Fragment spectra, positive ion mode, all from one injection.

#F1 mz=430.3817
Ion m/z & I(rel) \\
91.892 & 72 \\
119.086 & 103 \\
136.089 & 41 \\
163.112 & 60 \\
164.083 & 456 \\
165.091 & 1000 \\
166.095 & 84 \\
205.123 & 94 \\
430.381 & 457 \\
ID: Fragments with one fitting formula: 165.091 C10H13O2+, 163.112 C11H15O+, 119.086 C9H11+. Ranked ion formulas (unconfirmed): C26H53ClNO+ 0.14. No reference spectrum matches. tR 440 s.

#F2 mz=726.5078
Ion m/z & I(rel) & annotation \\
57.070 & 61 & C4H9+ \\
59.050 & 245 & C3H7O+ \\
73.029 & 93 & C3H5O2+ \\
81.070 & 72 & C6H9+ \\
86.097 & 756 & C5H12N+ \\
87.044 & 76 & C4H7O2+ \\
87.081 & 56 & C5H11O+ \\
89.060 & 394 &  \\
91.892 & 95 &  \\
95.086 & 68 & C7H11+ \\
103.076 & 77 & C5H11O2+ \\
133.086 & 123 &  \\
146.982 & 1000 & C2H5NaO4P+ \\
184.074 & 778 &  \\
ID: Likely the lipid PC 30:1 (C38H74NO8P, [M+Na]+). Estimated probability 0.75. tR 406 s.

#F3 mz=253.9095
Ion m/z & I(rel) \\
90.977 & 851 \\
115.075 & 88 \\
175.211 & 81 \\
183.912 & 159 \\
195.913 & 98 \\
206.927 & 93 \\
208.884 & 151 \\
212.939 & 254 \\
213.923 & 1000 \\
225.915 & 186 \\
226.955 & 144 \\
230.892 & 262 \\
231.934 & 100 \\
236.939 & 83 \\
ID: Likely inorganic or metal-containing ion. Estimated probability 0.80. tR 506 s.

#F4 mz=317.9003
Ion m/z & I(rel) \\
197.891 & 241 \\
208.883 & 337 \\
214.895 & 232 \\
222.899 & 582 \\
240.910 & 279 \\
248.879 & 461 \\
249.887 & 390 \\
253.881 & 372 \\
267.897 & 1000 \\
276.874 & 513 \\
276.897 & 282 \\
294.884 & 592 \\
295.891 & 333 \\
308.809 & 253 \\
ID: Likely inorganic or metal-containing ion. Estimated probability 0.80. tR 516 s.

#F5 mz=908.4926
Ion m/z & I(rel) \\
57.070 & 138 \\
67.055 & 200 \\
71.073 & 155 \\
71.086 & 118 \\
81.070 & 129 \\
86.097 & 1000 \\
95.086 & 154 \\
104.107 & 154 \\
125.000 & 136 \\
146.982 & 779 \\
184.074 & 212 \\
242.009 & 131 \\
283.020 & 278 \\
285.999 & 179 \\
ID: Fragments with one fitting formula: 104.107 C5H14NO+, 95.086 C7H11+, 86.097 C5H12N+, 81.070 C6H9+, 71.086 C5H11+, 67.055 C5H7+, 57.070 C4H9+. Commonly read as 104.107 (choline), though other structures fit. No confident formula. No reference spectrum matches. tR 492 s.

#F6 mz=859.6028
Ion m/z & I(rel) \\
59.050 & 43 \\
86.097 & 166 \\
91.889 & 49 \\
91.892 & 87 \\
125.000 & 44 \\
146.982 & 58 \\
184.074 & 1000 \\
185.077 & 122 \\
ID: A weak lead: PC 42:8, C50H84NO8P, [M+H]+. The selected precursor is its M+1 isotope peak. Estimated probability 0.69. tR 434 s.

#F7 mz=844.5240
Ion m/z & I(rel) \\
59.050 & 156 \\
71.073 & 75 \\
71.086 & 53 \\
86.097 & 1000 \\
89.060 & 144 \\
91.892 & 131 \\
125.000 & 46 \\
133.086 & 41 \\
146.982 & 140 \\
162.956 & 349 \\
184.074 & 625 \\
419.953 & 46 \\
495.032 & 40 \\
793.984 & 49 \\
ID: Fragments with one fitting formula: 89.060 C4H9O2+, 86.097 C5H12N+, 71.086 C5H11+, 59.050 C3H7O+. No confident formula. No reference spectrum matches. tR 491 s.

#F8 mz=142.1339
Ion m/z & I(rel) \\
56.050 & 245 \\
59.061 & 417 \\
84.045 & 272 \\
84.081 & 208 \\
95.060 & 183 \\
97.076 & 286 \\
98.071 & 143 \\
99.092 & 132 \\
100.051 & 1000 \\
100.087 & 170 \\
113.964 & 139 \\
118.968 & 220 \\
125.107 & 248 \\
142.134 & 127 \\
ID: Composition C7H16N3+; not identified further. tR 468 s.

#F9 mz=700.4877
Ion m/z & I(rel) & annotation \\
57.070 & 97 & C4H9+ \\
59.050 & 297 & C3H7O+ \\
73.029 & 58 & C3H5O2+ \\
86.097 & 374 & C5H12N+ \\
87.044 & 79 & C4H7O2+ \\
89.060 & 279 &  \\
91.892 & 74 &  \\
95.086 & 48 & C7H11+ \\
133.086 & 113 &  \\
146.982 & 575 & C2H5NaO4P+ \\
147.102 & 74 & C7H15O3+ \\
177.113 & 51 &  \\
184.074 & 1000 &  \\
185.077 & 50 &  \\
ID: Tentative composition C36H72NNaO8P+. Likely class: Glycerophospholipids. Estimated probability 0.85. tR 401 s.

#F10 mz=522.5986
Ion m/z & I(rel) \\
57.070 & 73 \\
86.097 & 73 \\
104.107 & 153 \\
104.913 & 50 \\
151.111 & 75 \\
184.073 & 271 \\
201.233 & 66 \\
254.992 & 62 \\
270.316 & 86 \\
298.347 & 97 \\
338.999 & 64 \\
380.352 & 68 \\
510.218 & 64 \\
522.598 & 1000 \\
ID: Fragments with one fitting formula: 104.107 C5H14NO+, 86.097 C5H12N+. Commonly read as 104.107 (choline), though other structures fit. No confident formula. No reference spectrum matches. tR 426 s.

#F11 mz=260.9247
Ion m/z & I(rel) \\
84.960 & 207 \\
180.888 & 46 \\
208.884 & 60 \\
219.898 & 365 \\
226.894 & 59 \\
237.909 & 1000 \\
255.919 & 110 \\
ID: Likely inorganic or metal-containing ion. Estimated probability 0.80. tR 506 s.

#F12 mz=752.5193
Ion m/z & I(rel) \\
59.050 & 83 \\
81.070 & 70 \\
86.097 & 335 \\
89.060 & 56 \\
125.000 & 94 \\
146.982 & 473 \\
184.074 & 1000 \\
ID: Fragments with one fitting formula: 89.060 C4H9O2+, 86.097 C5H12N+, 81.070 C6H9+, 59.050 C3H7O+. Ranked ion formulas (unconfirmed): C40H76NNaO8P+ 0.16. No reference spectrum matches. tR 427 s.

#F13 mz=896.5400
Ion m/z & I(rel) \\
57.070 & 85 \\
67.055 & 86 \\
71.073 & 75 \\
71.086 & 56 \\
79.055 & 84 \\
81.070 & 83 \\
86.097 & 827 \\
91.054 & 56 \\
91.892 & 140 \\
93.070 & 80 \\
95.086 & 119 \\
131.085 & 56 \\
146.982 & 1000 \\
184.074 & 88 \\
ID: Fragments with one fitting formula: 131.085 C10H11+, 95.086 C7H11+, 93.070 C7H9+, 91.054 C7H7+, 86.097 C5H12N+, 81.070 C6H9+, 79.055 C6H7+, 71.086 C5H11+, 67.055 C5H7+. No confident formula. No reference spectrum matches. tR 490 s.

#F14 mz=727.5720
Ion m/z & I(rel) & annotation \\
59.050 & 245 & C3H7O+ \\
67.055 & 56 & C5H7+ \\
73.029 & 75 & C3H5O2+ \\
81.070 & 41 & C6H9+ \\
86.097 & 492 & C5H12N+ \\
87.044 & 49 & C4H7O2+ \\
89.060 & 250 &  \\
95.086 & 50 & C7H11+ \\
103.076 & 49 & C5H11O2+ \\
125.000 & 47 &  \\
133.086 & 69 &  \\
146.982 & 714 & C2H5NaO4P+ \\
147.102 & 46 & C7H15O3+ \\
184.074 & 1000 &  \\
ID: Tentative composition C39H81N2NaO6P+. Another ion of the same compound would help confirm this. Estimated probability 0.76. tR 412 s.

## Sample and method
Species: Mus musculus
Acquired on: Q Exactive
Method: C18 positive mode DDA Q Exactive
Material: serum
Project: Maternal Infant Mouse Antibiotics
